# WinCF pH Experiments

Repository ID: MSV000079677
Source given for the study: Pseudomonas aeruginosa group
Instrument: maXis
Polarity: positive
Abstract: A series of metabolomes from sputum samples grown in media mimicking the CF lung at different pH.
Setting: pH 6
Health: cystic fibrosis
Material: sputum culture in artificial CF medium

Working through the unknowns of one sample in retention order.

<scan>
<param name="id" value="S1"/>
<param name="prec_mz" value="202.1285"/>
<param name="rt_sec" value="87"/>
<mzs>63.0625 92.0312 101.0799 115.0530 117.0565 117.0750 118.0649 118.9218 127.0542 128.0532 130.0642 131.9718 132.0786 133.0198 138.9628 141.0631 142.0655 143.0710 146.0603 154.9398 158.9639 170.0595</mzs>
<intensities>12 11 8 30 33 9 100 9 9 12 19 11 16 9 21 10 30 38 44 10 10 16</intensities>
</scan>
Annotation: Formula: undetermined. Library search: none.

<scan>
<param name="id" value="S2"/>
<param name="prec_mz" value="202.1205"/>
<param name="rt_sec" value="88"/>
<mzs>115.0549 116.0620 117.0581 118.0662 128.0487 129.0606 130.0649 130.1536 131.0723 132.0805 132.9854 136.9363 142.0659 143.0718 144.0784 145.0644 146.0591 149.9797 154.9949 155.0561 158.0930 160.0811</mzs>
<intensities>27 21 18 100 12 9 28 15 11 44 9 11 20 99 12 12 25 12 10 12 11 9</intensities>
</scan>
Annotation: Small ions: 142.0659 C10H8N+, 132.0805 C9H10N+, 130.0649 C9H8N+, 128.0487 C9H6N+. Commonly read as 130.0649 (indole methylene), though other structures fit. Formula: undetermined. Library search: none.

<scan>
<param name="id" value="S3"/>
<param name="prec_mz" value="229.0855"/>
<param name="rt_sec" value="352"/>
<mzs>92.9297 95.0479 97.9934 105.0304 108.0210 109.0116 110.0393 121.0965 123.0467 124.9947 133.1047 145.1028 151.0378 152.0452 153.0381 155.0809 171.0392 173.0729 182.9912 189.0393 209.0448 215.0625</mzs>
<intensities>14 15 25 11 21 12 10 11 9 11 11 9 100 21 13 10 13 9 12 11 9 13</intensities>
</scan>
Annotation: Ion C14H13O3+, likely [M+H]+ of C14H12O3; structure open. Some main peaks are unassigned, so the spectrum may be mixed.

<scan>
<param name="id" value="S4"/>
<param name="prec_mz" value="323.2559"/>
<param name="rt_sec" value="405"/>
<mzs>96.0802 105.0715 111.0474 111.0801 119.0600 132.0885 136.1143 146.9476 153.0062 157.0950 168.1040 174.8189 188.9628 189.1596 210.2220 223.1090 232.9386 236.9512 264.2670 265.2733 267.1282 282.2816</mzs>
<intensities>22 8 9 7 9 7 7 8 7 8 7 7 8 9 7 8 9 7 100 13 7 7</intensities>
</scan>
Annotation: Small ions: 119.0600 C7H7N2+, 96.0802 C6H10N+. Formula: undetermined. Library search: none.

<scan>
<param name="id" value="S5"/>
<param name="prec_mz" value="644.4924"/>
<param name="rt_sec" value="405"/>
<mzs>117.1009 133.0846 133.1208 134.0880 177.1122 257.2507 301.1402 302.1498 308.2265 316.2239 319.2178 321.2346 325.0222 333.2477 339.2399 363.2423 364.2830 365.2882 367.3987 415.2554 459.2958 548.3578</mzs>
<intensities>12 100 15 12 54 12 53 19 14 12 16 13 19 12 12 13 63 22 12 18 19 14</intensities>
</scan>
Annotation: Tentative composition C32H70NO11+. This scan alone may not settle the call.

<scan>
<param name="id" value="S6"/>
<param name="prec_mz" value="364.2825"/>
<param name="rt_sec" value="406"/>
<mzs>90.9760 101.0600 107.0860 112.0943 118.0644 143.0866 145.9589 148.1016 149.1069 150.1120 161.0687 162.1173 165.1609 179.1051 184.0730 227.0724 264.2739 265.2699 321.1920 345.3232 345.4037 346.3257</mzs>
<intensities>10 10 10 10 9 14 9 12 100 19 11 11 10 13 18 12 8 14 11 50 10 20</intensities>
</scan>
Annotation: Small ions: 149.1069 C9H13N2+, 118.0644 C8H8N+, 107.0860 C8H11+, 101.0600 C5H9O2+. Formula: undetermined. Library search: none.

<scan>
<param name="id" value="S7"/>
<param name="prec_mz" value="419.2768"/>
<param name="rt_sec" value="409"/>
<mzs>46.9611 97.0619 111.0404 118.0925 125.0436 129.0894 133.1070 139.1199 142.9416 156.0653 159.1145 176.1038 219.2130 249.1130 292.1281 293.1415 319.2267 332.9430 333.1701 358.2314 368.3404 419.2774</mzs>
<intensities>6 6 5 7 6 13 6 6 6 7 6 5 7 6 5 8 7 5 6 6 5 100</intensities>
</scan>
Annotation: Tentative composition C23H40NaO5+. This ion alone may not settle the call.

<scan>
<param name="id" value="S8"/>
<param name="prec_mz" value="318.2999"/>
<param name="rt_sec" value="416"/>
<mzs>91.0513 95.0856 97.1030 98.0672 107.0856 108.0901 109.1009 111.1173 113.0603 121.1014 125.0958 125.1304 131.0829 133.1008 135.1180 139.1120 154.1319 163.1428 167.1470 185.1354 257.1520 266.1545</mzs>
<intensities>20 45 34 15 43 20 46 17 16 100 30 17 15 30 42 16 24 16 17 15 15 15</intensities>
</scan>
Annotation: Tentative composition C18H40NO3+.

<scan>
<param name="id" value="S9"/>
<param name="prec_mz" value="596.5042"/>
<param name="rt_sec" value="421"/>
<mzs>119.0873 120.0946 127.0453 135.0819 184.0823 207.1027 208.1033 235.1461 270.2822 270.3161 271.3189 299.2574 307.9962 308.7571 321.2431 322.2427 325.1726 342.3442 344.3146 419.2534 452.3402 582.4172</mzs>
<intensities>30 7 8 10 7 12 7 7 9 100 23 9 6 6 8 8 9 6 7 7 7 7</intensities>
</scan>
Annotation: Formula: undetermined. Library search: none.

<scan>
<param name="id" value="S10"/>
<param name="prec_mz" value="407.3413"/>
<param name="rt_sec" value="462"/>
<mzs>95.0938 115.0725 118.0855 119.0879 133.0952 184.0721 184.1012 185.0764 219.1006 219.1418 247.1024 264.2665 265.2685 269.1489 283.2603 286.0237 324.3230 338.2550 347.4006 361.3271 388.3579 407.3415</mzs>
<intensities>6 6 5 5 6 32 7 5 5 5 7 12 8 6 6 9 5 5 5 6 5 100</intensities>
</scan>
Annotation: Small ions: 118.0855 C5H12NO2+. Formula: undetermined. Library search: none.

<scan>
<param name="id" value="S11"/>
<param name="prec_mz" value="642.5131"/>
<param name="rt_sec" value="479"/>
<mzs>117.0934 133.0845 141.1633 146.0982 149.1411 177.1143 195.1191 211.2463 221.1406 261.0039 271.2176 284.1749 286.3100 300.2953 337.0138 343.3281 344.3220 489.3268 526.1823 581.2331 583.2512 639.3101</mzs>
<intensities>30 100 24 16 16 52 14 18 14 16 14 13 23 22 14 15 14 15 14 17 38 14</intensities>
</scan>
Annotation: Tentative composition C33H72NO10+. Some main peaks are unassigned, so the spectrum may be mixed.

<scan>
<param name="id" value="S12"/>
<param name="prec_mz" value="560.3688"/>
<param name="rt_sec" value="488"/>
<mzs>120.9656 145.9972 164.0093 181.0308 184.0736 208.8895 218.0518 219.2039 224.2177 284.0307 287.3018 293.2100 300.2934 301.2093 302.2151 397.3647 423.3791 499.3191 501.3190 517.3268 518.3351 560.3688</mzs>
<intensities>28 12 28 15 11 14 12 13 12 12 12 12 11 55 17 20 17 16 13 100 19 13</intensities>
<label>"" "C2H6NNaO3P+" "" "" "" "" "" "" "" "" "" "" "" "" "" "C25H49O3+" "C25H52NaO3+" "" "" "C25H51NaO7P+ (C2H5N lost)" "" "C27H56NNaO7P+ precursor"</label>
</scan>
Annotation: Probably LPE 22:0, C27H56NO7P, as [M+Na]+. Confidence 0.74.

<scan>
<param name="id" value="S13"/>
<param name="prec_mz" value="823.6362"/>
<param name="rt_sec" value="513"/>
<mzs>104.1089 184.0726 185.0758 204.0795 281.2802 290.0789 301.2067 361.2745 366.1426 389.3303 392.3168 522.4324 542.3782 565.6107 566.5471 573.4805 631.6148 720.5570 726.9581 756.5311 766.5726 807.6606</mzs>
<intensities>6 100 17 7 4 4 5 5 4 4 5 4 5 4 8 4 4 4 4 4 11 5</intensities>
<label>"" "C5H15NO4P+" "" "" "" "" "" "" "" "" "C24H42NO3+" "" "" "" "C36H72NO3+" "" "" "" "" "" "C44H81NO7P+ (C3H7N lost)" ""</label>
</scan>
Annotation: Tentative composition C47H88N2O7P+.

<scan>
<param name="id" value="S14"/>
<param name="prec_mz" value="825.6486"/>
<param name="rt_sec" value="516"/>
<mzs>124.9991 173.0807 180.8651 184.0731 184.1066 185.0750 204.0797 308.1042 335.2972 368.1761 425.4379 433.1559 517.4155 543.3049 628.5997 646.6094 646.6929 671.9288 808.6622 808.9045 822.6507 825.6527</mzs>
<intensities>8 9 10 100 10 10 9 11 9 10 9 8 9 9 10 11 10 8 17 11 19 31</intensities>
<label>"" "C8H13O4+" "" "C5H15NO4P+" "" "" "C15H10N+" "C15H19NO4P+" "" "" "" "" "" "" "C42H78NO2+" "C42H80NO3+" "" "" "" "" "" "C47H90N2O7P+ precursor"</label>
</scan>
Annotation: Tentative composition C47H90N2O7P+. Confidence 0.74.

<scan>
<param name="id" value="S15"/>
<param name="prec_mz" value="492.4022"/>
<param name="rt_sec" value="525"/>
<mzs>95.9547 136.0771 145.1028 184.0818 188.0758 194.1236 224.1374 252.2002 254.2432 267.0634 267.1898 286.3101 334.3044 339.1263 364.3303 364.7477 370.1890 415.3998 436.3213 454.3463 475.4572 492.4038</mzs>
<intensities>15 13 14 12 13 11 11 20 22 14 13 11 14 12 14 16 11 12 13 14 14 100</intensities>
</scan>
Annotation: Tentative composition C28H55NNaO4+. This ion alone may not settle the call.

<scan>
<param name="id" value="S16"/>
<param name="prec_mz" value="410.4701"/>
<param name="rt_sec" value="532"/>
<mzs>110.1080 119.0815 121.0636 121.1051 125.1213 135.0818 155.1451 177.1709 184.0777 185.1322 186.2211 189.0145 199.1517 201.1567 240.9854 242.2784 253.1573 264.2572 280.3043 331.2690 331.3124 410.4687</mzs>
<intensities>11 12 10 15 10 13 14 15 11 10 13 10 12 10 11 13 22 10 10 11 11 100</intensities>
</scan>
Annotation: Tentative composition C28H60N+. This scan alone may not settle the call. Some main peaks are unassigned, so the spectrum may be mixed.

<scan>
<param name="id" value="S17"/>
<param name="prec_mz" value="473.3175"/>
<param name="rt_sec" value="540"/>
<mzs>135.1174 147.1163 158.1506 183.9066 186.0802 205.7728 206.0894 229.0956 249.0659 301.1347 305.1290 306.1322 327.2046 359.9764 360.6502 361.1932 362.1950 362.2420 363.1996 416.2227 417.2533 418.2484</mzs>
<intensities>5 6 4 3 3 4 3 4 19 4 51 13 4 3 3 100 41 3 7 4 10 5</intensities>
<label>"C10H15+" "C11H15+" "" "" "" "" "" "" "C13H14O3P+" "" "C17H22O3P+" "" "" "" "" "C21H30O3P+" "" "" "" "" "C25H38O3P+ (C4H8 lost)" ""</label>
</scan>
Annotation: Ion C29H46O3P+, likely [M+H]+ of C29H45O3P; structure open. Likely class: Benzene and substituted derivatives. Confidence 0.88.
Ranked candidates for C29H45O3P [M+H]+: 0.29 bis(2,4-ditert-butylphenyl) methyl phosphite, COP(Oc1ccc(C(C)(C)C)cc1C(C)(C)C)Oc1ccc(C(C)(C)C)cc1C(C)(C)C; 0.09 CC(C)(C)c1ccc(OP(C)(=O)Oc2ccc(C(C)(C)C)cc2C(C)(C)C)c(C(C)(C)C)c1; 0.04 Cc1cc(C(C)(C)C)c(OP(O)Oc2ccc(C(C)(C)C)cc2C(C)(C)C)c(C(C)(C)C)c1; 0.58 none of these

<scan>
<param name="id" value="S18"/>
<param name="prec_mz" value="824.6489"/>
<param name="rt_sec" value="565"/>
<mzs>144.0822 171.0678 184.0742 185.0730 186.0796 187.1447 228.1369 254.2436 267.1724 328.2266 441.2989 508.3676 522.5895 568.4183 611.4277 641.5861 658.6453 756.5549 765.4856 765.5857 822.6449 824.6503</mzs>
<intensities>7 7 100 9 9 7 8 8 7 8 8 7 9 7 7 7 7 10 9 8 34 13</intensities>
<label>"" "" "C5H15NO4P+" "" "" "" "" "" "" "C21H30NO2+" "" "" "" "" "" "C43H77O3+" "C44H84NO2+" "" "" "" "" ""</label>
</scan>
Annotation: Tentatively the lipid PC O-40:4 (C48H90NO7P, [M+H]+). This scan alone may not settle the call. Confidence 0.68.

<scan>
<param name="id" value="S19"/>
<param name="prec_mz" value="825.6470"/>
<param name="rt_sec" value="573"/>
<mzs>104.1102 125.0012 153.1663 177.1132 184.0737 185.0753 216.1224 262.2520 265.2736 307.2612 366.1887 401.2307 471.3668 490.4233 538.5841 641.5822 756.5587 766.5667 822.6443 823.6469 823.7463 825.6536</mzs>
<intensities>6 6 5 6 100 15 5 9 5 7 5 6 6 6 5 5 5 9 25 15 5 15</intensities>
<label>"" "" "" "" "C5H15NO4P+" "" "C10H18NO4+" "C18H32N+" "" "C20H35O2+" "" "" "" "C31H56NO3+" "" "" "" "" "" "" "" "C47H90N2O7P+ precursor"</label>
</scan>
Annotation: Tentative composition C47H90N2O7P+. Confidence 0.79.

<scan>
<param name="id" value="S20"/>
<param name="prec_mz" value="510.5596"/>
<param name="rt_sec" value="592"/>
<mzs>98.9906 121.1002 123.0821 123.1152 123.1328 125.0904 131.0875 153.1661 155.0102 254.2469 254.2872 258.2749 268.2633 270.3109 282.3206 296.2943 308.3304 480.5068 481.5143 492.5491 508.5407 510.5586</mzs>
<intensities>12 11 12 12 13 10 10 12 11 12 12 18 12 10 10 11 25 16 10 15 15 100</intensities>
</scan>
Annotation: Tentative composition C34H72NO+. This scan alone may not settle the call. Some main peaks are unassigned, so the spectrum may be mixed.

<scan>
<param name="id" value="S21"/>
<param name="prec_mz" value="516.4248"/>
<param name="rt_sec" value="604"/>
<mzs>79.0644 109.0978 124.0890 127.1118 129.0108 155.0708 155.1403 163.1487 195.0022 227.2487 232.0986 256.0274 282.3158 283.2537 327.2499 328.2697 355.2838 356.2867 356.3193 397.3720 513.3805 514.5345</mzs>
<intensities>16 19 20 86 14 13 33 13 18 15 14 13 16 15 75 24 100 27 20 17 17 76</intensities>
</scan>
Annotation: Tentative composition C29H58NO6+.

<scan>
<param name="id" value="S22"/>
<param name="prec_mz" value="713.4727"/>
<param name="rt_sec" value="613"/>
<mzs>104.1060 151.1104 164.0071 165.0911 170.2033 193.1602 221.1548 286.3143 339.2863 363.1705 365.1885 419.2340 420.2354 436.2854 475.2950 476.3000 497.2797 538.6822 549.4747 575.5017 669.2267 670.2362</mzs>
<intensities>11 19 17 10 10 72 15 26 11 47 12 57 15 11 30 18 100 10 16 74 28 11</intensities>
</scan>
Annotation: Small ions: 104.1060 C5H14NO+. Formula: undetermined. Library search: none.
